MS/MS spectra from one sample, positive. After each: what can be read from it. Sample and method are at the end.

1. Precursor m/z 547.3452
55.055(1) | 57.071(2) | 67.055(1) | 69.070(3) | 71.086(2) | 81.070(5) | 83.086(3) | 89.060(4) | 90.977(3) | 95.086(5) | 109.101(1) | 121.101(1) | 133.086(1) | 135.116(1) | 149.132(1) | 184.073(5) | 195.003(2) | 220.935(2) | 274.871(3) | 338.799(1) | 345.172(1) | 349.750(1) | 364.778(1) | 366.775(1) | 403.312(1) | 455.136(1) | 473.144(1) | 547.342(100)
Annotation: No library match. Tentative formulas, best first: C26H52NaO10+ (64% of fragment height). Low-mass fragments fit 121.101 C9H13+, 109.101 C8H13+, 95.086 C7H11+, 89.060 C4H9O2+, 83.086 C6H11+, 81.070 C6H9+, 71.086 C5H11+, 69.070 C5H9+, 67.055 C5H7+, 57.071 C4H9+, 55.055 C4H7+. Commonly read as 89.060 (polyethylene glycol unit), though other structures fit. RT = 2357 s

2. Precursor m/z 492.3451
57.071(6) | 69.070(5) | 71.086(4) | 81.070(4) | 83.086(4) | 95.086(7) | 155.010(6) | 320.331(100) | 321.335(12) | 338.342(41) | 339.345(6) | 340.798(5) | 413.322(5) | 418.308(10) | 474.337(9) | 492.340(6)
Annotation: The ion is C25H51NO6P+. RT = 2357 s

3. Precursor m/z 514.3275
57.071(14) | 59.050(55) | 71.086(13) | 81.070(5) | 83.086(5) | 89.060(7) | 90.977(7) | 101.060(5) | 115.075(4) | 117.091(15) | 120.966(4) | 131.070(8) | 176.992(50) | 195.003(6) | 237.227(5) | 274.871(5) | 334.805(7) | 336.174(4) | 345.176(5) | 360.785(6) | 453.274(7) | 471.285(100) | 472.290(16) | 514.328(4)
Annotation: A weak lead: LPE O-20:2, C25H50NO6P, [M+Na]+. Estimated probability 0.68. RT = 2359 s.
Peak formulas, by exact mass: 57.071 = C4H9+; 59.050 = C3H7O+; 71.086 = C5H11+; 81.070 = C6H9+; 83.086 = C6H11+; 101.060 = C5H9O2+; 115.075 = C6H11O2+; 117.091 = C6H13O2+; 131.070 = C6H11O3+; 176.992 = C3H7NaO5P+; 195.003 = C3H9NaO6P+; 453.274 = C23H43NaO5P+ (C2H7NO lost); 471.285 = C23H45NaO6P+ (C2H5N lost); 514.328 = precursor

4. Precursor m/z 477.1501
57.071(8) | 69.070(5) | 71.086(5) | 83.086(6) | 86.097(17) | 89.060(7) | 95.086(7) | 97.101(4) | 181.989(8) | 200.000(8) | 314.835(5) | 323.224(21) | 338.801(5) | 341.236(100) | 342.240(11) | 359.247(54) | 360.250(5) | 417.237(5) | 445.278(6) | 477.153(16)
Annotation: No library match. No formula scored well. Low-mass fragments fit 95.086 C7H11+, 89.060 C4H9O2+, 86.097 C5H12N+, 83.086 C6H11+, 71.086 C5H11+. RT = 2359 s

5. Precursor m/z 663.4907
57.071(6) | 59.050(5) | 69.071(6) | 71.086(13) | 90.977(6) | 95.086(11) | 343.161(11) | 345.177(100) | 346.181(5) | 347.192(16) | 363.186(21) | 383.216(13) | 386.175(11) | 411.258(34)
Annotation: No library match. No formula scored well. Low-mass fragments fit 95.086 C7H11+, 71.086 C5H11+, 69.071 C5H9+. RT = 2360 s

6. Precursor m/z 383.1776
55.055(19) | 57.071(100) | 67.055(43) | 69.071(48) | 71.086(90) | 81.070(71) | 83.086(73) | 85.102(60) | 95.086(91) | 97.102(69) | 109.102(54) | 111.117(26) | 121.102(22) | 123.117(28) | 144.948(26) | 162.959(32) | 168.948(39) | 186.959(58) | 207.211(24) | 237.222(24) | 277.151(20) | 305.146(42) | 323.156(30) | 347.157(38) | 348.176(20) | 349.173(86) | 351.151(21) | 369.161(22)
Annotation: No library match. No formula scored well. Mass differences fit CH4O to 351.151, 2 H2O to 347.157, C2H4O2 to 323.156. Low-mass fragments fit 123.117 C9H15+, 121.102 C9H13+, 111.117 C8H15+, 109.102 C8H13+, 97.102 C7H13+, 95.086 C7H11+, 85.102 C6H13+, 83.086 C6H11+, 81.070 C6H9+, 71.086 C5H11+, 69.071 C5H9+, 67.055 C5H7+. RT = 2361 s

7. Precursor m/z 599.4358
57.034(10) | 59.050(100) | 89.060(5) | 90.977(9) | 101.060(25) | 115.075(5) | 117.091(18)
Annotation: Tentatively CC(O)COC(C)COC(C)COC(C)COC(C)COCC(C)OCC(C)OCC(C)OCC(C)OCC(C)O or a related isomer (C30H62O11, [M+H]+). Likely class: Organooxygen compounds. Estimated probability 0.52. RT = 2363 s.
Structure candidates for C30H62O11 [M+H]+, most likely first: PPG (10), CC(O)COC(C)COC(C)COC(C)COC(C)COC(C)COC(C)COC(C)COC(C)COC(C)CO (30%); CC(O)COC(C)COC(C)COC(C)COC(C)COCC(C)OCC(C)OCC(C)OCC(C)OCC(C)O (13%); something else (57%)
Peak formulas, by exact mass: 57.034 = C3H5O+; 59.050 = C3H7O+; 89.060 = C4H9O2+; 101.060 = C5H9O2+; 115.075 = C6H11O2+; 117.091 = C6H13O2+

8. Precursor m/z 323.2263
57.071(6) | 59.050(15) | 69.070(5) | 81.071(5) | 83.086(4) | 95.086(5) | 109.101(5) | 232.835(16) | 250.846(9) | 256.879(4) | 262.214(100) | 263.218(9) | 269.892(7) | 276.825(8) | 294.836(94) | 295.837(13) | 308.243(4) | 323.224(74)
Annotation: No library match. No formula scored well. Low-mass fragments fit 95.086 C7H11+, 81.071 C6H9+. RT = 2364 s

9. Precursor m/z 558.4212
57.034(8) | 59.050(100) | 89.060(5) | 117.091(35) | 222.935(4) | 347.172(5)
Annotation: [M+NH4]+ of C27H56O10; best candidate, uncertain: PPG (9), CC(O)COC(C)COC(C)COC(C)COC(C)COC(C)COC(C)COC(C)COC(C)CO. Likely class: Organooxygen compounds. Estimated probability 0.56. RT = 2365 s.
Structure candidates for C27H56O10 [M+NH4]+, most likely first: PPG (9), CC(O)COC(C)COC(C)COC(C)COC(C)COC(C)COC(C)COC(C)COC(C)CO (56%); something else (44%)
Peak formulas, by exact mass: 57.034 = C3H5O+; 59.050 = C3H7O+; 89.060 = C4H9O2+; 117.091 = C6H13O2+

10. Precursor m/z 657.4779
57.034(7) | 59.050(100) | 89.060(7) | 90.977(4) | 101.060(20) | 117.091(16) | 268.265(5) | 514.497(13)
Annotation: Likely PPG (11), CC(O)COC(C)COC(C)COC(C)COC(C)COC(C)COC(C)COC(C)COC(C)COC(C)COC(C)CO (C33H68O12, [M+H]+). Likely class: Organooxygen compounds. Estimated probability 0.85. RT = 2366 s.
Structure candidates for C33H68O12 [M+H]+, most likely first: PPG (11), CC(O)COC(C)COC(C)COC(C)COC(C)COC(C)COC(C)COC(C)COC(C)COC(C)COC(C)CO (85%); something else (15%)
Peak formulas, by exact mass: 57.034 = C3H5O+; 59.050 = C3H7O+; 89.060 = C4H9O2+; 101.060 = C5H9O2+; 117.091 = C6H13O2+

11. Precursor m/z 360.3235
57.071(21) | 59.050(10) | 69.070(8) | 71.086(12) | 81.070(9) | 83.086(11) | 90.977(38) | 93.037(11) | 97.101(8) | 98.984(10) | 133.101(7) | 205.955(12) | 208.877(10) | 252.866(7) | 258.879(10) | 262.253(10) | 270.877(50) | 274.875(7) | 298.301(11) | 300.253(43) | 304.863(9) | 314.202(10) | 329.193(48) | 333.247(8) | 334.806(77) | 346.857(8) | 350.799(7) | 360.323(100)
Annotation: The ion is C22H43NNaO+. This ion alone may not settle the call. RT = 2367 s

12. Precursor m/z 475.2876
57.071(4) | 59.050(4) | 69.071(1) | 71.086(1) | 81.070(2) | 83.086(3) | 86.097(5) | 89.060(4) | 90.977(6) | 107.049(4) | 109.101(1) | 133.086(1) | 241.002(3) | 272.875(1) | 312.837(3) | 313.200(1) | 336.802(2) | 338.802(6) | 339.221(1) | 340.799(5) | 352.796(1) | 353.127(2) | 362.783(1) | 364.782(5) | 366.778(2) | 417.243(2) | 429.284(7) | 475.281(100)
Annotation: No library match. No formula scored well. Mass differences fit CH2O2 to 429.284. Low-mass fragments fit 109.101 C8H13+, 107.049 C7H7O+, 89.060 C4H9O2+, 86.097 C5H12N+, 83.086 C6H11+, 81.070 C6H9+, 71.086 C5H11+. Commonly read as 89.060 (polyethylene glycol unit), 86.097 (leucine or isoleucine immonium), though other structures fit. RT = 2368 s

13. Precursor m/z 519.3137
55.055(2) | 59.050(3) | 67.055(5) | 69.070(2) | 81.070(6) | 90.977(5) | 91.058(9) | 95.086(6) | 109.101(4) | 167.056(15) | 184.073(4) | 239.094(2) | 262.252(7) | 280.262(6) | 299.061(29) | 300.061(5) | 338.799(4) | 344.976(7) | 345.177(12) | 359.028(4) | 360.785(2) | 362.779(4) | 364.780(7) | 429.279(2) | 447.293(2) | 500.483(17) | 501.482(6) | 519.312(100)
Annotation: Likely siloxane background ion. This scan alone may not settle the call. Estimated probability 0.93. RT = 2368 s

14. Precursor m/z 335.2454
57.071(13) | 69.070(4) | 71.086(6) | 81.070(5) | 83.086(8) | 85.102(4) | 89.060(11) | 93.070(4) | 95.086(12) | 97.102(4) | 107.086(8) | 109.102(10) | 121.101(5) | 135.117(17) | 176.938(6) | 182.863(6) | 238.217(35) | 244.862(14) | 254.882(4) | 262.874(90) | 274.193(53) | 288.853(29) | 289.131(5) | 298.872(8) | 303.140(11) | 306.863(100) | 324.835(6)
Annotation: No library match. No formula scored well. Low-mass fragments fit 135.117 C10H15+, 109.102 C8H13+, 107.086 C8H11+, 95.086 C7H11+, 89.060 C4H9O2+, 83.086 C6H11+, 71.086 C5H11+. RT = 2370 s

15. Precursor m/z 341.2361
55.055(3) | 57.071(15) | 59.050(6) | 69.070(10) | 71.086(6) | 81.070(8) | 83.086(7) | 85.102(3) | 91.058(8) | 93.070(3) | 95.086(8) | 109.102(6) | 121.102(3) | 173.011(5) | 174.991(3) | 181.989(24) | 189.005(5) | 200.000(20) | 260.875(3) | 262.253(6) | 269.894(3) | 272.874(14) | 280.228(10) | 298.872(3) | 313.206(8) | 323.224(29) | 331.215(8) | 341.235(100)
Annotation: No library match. No formula scored well. Mass differences fit C2H4 to 313.206. Low-mass fragments fit 121.102 C9H13+, 109.102 C8H13+, 95.086 C7H11+, 93.070 C7H9+, 85.102 C6H13+, 83.086 C6H11+, 81.070 C6H9+, 71.086 C5H11+, 69.070 C5H9+. RT = 2370 s

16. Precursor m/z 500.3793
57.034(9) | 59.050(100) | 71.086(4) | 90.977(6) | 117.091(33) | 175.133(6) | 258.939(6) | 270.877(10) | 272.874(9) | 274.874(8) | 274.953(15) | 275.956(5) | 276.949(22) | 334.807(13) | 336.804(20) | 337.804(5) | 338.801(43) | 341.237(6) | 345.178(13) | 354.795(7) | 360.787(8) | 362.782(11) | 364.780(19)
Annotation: Ion formula probably C24H54NO9+. This scan alone may not settle the call. Some main peaks are unassigned, so the spectrum may be mixed. RT = 2371 s

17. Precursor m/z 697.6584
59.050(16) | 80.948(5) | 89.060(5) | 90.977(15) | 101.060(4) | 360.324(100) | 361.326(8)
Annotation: Ion formula probably C44H86N2NaO2+. RT = 2371 s

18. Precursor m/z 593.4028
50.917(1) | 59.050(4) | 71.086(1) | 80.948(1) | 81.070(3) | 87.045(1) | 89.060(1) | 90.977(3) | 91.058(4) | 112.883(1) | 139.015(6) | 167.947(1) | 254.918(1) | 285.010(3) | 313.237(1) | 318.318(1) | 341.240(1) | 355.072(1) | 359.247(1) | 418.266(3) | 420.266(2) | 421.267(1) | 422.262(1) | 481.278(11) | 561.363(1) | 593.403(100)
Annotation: Ion C32H58NaO8+, likely [M+Na]+ of C32H58O8; structure open. Estimated probability 0.71. RT = 2372 s.
Structure candidates for C32H58O8 [M+Na]+, most likely first: tris(2-ethylhexyl) 2-acetyloxypropane-1,2,3-tricarboxylate, CCCCC(CC)COC(=O)CC(CC(=O)OCC(CC)CCCC)(OC(C)=O)C(=O)OCC(CC)CCCC (38%); bis(1-octan-2-yloxy-1-oxopropan-2-yl) decanedioate, CCCCCCC(C)OC(=O)C(C)OC(=O)CCCCCCCCC(=O)OC(C)C(=O)OC(C)CCCCCC (4%); something else (58%)
Peak formulas, by exact mass: 59.050 = C3H7O+; 71.086 = C5H11+; 81.070 = C6H9+; 87.045 = C4H7O2+; 481.278 = C24H42NaO8+ (C8H16 lost); 593.403 = precursor

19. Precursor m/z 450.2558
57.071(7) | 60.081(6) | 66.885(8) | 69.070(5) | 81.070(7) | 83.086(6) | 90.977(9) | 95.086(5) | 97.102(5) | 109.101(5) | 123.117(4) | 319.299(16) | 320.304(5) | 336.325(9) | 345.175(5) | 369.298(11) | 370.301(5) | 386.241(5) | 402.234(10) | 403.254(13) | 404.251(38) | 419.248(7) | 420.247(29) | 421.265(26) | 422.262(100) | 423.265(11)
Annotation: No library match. No formula scored well. Mass differences fit CO to 422.262, CH2O to 420.247, CH2O2 to 404.251. Low-mass fragments fit 109.101 C8H13+, 95.086 C7H11+, 83.086 C6H11+, 81.070 C6H9+, 69.070 C5H9+, 60.081 C3H10N+. RT = 2373 s

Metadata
Source: Bathymodiolus gladius
Mass spectrometer: Q Exactive
Preparation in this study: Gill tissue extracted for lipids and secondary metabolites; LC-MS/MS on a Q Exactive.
Material: gill tissue
Title: Bathymodiolus comp
